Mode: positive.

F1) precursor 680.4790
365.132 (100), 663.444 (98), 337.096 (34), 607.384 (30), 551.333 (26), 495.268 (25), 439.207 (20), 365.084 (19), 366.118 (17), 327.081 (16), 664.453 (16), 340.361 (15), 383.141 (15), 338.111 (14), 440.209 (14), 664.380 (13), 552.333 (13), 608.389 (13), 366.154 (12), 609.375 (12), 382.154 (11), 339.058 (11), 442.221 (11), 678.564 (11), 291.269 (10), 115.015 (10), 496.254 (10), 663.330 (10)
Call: Tentative composition C42H67NO4P+. RT 535 s.

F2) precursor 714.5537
262.253 (100, C18H32N+), 696.539 (67, C40H74NO8+), 534.489 (52, C34H64NO3+), 535.489 (33, C38H63O+), 516.484 (28), 517.475 (28, C38H61+), 250.257 (25), 696.490 (22), 711.534 (22), 599.309 (19), 455.375 (19, C27H51O5+), 697.563 (18), 121.101 (17, C9H13+), 698.486 (17), 261.224 (17, C18H29O+), 165.121 (17), 281.264 (16), 376.239 (15), 413.262 (15), 307.228 (15, C19H31O3+), 280.266 (15, C18H34NO+), 251.245 (14), 263.243 (14), 243.112 (14), 711.368 (14), 313.286 (14, C23H37+), 431.394 (14), 712.436 (13)
Call: Likely the lipid HexCer 34:2;O3 (C40H75NO9, [M+H]+). Estimated probability 0.74. RT 510 s.

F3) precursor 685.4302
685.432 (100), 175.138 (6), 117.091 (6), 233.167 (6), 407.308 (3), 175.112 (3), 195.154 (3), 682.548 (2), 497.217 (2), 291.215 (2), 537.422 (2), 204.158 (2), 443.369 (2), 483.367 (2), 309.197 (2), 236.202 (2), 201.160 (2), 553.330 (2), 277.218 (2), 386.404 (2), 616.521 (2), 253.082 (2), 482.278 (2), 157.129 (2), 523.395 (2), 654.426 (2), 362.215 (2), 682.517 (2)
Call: Tentative composition C42H63NaO4P+. This ion alone may not settle the call. RT 536 s.

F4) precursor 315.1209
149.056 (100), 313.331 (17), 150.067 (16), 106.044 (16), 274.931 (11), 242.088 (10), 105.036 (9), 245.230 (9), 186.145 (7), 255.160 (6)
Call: Tentative composition C18H19O5+. This scan alone may not settle the call. Much of the strong signal is not assigned to this ion. RT 511 s.

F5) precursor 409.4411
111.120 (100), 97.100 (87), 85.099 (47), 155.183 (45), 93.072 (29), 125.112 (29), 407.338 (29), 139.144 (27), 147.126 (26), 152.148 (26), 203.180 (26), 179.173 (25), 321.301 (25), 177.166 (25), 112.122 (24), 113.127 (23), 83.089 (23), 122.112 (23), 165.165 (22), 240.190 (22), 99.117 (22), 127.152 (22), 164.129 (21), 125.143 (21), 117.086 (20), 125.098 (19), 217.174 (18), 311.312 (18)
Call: By mass alone: 165.165 C12H21+, 147.126 C5H15N4O+, 125.098 C8H13O+, 99.117 C7H15+, 97.100 C7H13+. RT 526 s.

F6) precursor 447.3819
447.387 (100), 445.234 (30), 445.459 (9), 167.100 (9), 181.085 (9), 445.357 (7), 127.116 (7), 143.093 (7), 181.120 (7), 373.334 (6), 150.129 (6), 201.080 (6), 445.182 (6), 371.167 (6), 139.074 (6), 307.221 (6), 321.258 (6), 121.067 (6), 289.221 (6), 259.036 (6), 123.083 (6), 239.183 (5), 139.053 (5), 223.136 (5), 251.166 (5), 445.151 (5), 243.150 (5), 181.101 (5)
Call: By mass alone: 150.129 C10H16N+. RT 539 s.

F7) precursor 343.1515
163.075 (100, C10H11O2+), 105.034 (27, C7H5O+), 341.233 (21), 341.370 (19), 256.107 (18), 105.020 (11, C3H5O4+), 303.293 (11), 265.250 (9), 153.161 (9), 106.041 (9), 341.288 (9), 340.339 (8), 341.332 (5), 125.078 (5)
Call: [M+H]+ of C20H22O5; best candidate, uncertain: Di(propylene glycol) dibenzoate, CC(COCC(C)OC(=O)c1ccccc1)OC(=O)c1ccccc1. Estimated probability 0.70. RT 510 s.
Possible structures for C20H22O5 [M+H]+ (probability): Di(propylene glycol) dibenzoate, CC(COCC(C)OC(=O)c1ccccc1)OC(=O)c1ccccc1, p=0.70; other, p=0.30

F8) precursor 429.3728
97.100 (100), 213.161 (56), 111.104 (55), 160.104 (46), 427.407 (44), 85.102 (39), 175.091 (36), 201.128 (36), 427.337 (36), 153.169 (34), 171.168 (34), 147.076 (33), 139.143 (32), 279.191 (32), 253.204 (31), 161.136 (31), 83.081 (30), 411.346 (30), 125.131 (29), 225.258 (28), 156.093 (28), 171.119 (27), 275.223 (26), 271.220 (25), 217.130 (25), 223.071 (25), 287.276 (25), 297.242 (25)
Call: Tentative composition C29H49O2+. Much of the strong signal is not assigned to this ion. RT 527 s.

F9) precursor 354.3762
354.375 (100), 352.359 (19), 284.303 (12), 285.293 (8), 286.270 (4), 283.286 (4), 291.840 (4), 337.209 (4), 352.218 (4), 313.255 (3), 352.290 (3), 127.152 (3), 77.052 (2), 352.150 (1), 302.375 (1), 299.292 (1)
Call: Tentative composition C23H48NO+. This scan alone may not settle the call. RT 526 s.

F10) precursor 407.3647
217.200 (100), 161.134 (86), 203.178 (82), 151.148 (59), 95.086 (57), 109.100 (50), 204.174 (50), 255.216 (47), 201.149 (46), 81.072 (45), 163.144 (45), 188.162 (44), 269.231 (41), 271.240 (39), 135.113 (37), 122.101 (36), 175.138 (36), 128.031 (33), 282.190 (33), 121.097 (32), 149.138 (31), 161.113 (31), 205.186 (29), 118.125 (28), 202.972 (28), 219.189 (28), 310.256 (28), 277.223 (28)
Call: By mass alone: 149.138 C5H17N4O+, 95.086 C7H11+, 81.072 C6H9+. RT 537 s.

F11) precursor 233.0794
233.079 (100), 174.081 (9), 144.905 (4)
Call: Tentative composition C11H14NaO4+. This scan alone may not settle the call. RT 518 s.

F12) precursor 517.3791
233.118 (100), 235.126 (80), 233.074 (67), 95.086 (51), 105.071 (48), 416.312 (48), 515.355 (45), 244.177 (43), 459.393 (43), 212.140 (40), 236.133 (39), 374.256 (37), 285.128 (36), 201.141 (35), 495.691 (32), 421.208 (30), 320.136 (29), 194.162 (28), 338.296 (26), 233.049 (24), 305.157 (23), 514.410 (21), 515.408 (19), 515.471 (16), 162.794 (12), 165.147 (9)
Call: Tentative composition C30H54NaO5+. This scan alone may not settle the call. RT 528 s.

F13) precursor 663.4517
663.448 (100, C42H64O4P+ (precursor)), 495.268 (80, C30H40O4P+), 327.076 (45, C18H16O4P+), 551.328 (38, C34H48O4P+), 607.388 (35, C38H56O4P+), 439.199 (30, C26H32O4P+), 608.387 (25), 661.481 (23), 383.137 (20, C22H24O4P+), 496.279 (19), 495.210 (19), 552.335 (16), 384.155 (14), 607.343 (13), 307.099 (10), 328.075 (10), 661.417 (9), 131.084 (9, C10H11+), 551.410 (9), 440.211 (9), 164.069 (8), 496.141 (8), 629.429 (8), 143.106 (8), 570.350 (7), 609.383 (7), 661.581 (7), 407.208 (7)
Call: Likely formula C42H63O4P ([M+H]+, ion C42H64O4P+). Class: Organic phosphoric acids and derivatives. Estimated probability 0.79. RT 533 s.
Possible structures for C42H63O4P [M+H]+ (probability): Tris(2,4-di-tert-butylphenyl)phosphate, CC(C)(C)c1ccc(OP(=O)(Oc2ccc(C(C)(C)C)cc2C(C)(C)C)Oc2ccc(C(C)(C)C)cc2C(C)(C)C)c(C(C)(C)C)c1, p=0.31; tris(2,6-ditert-butylphenyl) phosphate, CC(C)(C)c1cccc(C(C)(C)C)c1OP(=O)(Oc1c(C(C)(C)C)cccc1C(C)(C)C)Oc1c(C(C)(C)C)cccc1C(C)(C)C, p=0.05; other, p=0.64

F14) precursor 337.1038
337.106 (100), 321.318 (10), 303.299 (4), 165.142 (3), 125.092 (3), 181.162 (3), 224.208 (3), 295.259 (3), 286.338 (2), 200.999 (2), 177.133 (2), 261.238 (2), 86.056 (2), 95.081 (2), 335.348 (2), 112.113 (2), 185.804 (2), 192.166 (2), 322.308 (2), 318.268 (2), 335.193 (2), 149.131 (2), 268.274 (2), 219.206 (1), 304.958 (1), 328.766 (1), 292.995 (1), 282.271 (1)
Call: Composition C18H18NaO5+; not identified further. This ion alone may not settle the call. RT 506 s.

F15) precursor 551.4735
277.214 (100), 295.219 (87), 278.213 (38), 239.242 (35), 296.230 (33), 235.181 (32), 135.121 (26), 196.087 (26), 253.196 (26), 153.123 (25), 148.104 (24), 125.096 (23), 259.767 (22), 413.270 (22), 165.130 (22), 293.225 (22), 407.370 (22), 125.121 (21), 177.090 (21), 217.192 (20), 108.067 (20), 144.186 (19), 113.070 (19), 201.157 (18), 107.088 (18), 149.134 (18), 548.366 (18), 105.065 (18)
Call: By mass alone: 149.134 C11H17+, 105.065 C3H9N2O2+. RT 504 s.

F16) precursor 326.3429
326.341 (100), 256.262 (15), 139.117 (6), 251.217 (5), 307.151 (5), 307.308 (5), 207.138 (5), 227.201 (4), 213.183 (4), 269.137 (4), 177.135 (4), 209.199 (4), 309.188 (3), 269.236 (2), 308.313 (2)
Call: Tentative composition C21H44NO+. This scan alone may not settle the call. RT 502 s.

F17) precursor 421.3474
421.345 (100, C30H45O+ (precursor)), 217.160 (76, C15H21O+), 218.164 (23), 159.115 (16), 173.131 (15, C13H17+), 199.145 (7), 213.163 (7, C16H21+), 180.994 (6), 175.148 (6, C13H19+), 215.176 (6), 121.105 (5), 161.142 (5), 325.249 (5), 174.136 (5), 216.182 (4), 109.103 (4, C8H13+), 189.166 (4, C14H21+), 231.170 (4), 111.081 (4, C7H11O+), 207.148 (4), 191.136 (4), 173.101 (4), 187.089 (4), 97.065 (4, C6H9O+), 175.121 (4), 175.205 (4), 217.816 (4), 147.113 (4)
Call: Composition C30H45O+; not identified further. This scan alone may not settle the call. Estimated probability 0.91. RT 521 s.

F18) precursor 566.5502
264.270 (100, C18H34N+), 548.543 (81, C36H70NO2+), 549.541 (31), 252.273 (27), 236.243 (23), 548.424 (21), 293.203 (15), 265.254 (13, C18H33O+), 283.263 (12, C18H35O2+), 285.188 (9), 293.178 (8), 218.182 (8), 308.232 (8), 282.255 (8), 564.511 (8), 517.527 (8), 247.245 (7), 204.124 (7), 547.452 (7), 384.251 (7), 186.128 (7), 325.213 (7), 564.476 (7), 249.193 (6), 263.215 (6), 313.229 (6), 253.271 (6), 563.556 (6)
Call: A weak lead: Cer 36:1;O2, C36H71NO3, [M+H]+. Estimated probability 0.64. RT 531 s.

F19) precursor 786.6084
260.234 (100), 750.590 (81, C44H80NO8+), 243.208 (69), 588.535 (63, C38H70NO3+), 231.211 (39, C17H27+), 751.597 (38), 278.248 (29, C18H32NO+), 328.313 (28), 768.582 (25), 590.530 (22), 606.549 (21, C38H72NO4+), 589.525 (21, C38H69O4+), 784.610 (21), 751.516 (20), 607.549 (18, C42H71O2+), 606.502 (17), 261.230 (16), 783.594 (15), 215.172 (15), 424.358 (14, C29H46NO+), 783.518 (14), 366.321 (14), 784.556 (13), 570.521 (13), 277.217 (13, C18H29O2+), 752.577 (13), 365.147 (13), 752.631 (13)
Call: A weak lead: HexCer 38:2;O4, C44H83NO10, [M+H]+. Estimated probability 0.57. RT 511 s.

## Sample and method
Organism or sample type: Homo sapiens
Acquired on: maXis
Sample: method: reverse phase C18, positive ESI, maXis II; extract: 80% methanol; treatment: decomposition of donor body outdoors; clinical group: deceased; material: skin swab
Study: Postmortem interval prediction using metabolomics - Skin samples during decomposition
